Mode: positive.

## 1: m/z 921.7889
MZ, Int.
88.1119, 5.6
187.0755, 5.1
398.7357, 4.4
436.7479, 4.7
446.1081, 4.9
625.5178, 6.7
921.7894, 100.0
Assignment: Composition C58H106NaO6+; not identified further. Another ion of the same compound would help confirm this.

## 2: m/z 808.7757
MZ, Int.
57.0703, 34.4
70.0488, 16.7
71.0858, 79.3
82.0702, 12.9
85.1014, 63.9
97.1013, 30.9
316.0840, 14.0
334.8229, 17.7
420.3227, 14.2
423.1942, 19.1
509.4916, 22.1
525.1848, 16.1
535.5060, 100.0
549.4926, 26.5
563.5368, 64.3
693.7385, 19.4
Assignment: Composition C51H102NO5+; not identified further.

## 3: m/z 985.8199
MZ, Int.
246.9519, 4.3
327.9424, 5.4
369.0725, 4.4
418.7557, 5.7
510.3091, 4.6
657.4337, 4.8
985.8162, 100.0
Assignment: Composition C63H110NaO6+; not identified further. Another ion of the same compound would help confirm this.

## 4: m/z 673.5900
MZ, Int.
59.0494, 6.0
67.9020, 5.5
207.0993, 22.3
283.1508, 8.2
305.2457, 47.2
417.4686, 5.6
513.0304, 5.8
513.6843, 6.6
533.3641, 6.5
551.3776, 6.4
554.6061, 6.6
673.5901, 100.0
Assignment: Composition C45H78NaO2+; not identified further. Another ion of the same compound would help confirm this.

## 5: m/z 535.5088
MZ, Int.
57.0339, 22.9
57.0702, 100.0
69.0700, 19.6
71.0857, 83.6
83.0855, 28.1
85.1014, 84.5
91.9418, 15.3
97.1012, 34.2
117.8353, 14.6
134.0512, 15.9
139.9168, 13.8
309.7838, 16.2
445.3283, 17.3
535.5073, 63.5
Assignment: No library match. Tentative formulas, best first: C35H67O3+, score 0.84. If C35H67O3+: peaks explained: 97.1012 C7H13+, 85.1014 C6H13+, 83.0855 C6H11+, 71.0857 C5H11+, 69.0700 C5H9+, 57.0702 C4H9+, 57.0339 C3H5O+.

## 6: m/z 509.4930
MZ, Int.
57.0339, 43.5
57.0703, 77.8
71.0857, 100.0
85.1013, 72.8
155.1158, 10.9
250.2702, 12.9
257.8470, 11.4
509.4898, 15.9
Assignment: Tentative composition C33H65O3+.
Fragment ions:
  57.0339 C3H5O+
  57.0703 C4H9+
  71.0857 C5H11+
  85.1013 C6H13+
  509.4898 C33H65O3+ (precursor)

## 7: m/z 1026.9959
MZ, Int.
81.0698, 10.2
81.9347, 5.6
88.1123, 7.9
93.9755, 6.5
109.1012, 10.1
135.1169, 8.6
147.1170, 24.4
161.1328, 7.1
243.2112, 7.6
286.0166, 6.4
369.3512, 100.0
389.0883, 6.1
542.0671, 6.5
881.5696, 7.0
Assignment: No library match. No formula scored well. By mass alone: 161.1328 C12H17+, 147.1170 C11H15+, 135.1169 C10H15+, 109.1012 C8H13+, 88.1123 C5H14N+, 81.0698 C6H9+.

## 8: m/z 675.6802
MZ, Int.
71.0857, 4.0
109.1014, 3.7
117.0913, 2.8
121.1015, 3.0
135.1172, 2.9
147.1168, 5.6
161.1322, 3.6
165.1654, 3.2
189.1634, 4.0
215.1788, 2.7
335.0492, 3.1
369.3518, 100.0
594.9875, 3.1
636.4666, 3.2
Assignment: A weak lead: FA 22:1 amide, C22H43NO, [2M+H]+. Another ion of the same compound would help confirm this.
Fragment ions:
  147.1168 C11H15+
  369.3518 C27H45+

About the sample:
Organism: Homo sapiens
Instrument: Thermo Q Exactive Orbitrap
This injection: method: positive polarity, reversed-phase C18; strain: LNCaP AI; extract: butanol-methanol (1:1); material: LNCaP AI cells; chromatography: Reversed phase; Acquity CSH C18 (100 x 2.1mm, 1.7um)
Title: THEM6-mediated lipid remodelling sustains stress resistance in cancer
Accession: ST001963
